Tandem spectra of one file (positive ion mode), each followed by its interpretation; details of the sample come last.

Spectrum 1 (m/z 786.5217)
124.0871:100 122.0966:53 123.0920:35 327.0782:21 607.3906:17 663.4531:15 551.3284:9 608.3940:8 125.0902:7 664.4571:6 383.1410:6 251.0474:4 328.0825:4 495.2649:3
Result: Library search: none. No confident formula. Low-mass fragments fit 123.0920 C7H11N2+, 122.0966 C8H12N+. Elutes at 24.4 min.

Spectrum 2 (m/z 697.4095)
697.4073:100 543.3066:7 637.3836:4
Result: [M+Na]+ of C42H58O7; a weak lead is CC(=O)OC1CC(C)(C)C(=C=CC(=CC=CC(C)=CC=CC=C(C)C=CC=C(C)C(=O)CC23OC2(C)CC(O)CC3(C)C)CO)C(C)(O)C1 or something close to it. This ion alone may not settle the call. Elutes at 17.4 min.
Peak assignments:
543.3066 C33H44NaO5+
637.3836 C40H54NaO5+ (loss of C2H4O2)
697.4073 C42H58NaO7+ precursor

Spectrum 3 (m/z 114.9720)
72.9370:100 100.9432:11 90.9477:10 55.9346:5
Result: Reads as inorganic or metal-containing ion. Elutes at 27.9 min.

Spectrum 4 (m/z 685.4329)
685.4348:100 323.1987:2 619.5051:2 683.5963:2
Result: Ion formula probably C42H63NaO4P+. This ion alone may not settle the call. Elutes at 24.7 min.

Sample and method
Species: Pseudo-nitzschia multistriata
MS platform: Bruker Daltonics maXis series
Material: cell pellet endo-metabolites
Medium: artificial sea water
Data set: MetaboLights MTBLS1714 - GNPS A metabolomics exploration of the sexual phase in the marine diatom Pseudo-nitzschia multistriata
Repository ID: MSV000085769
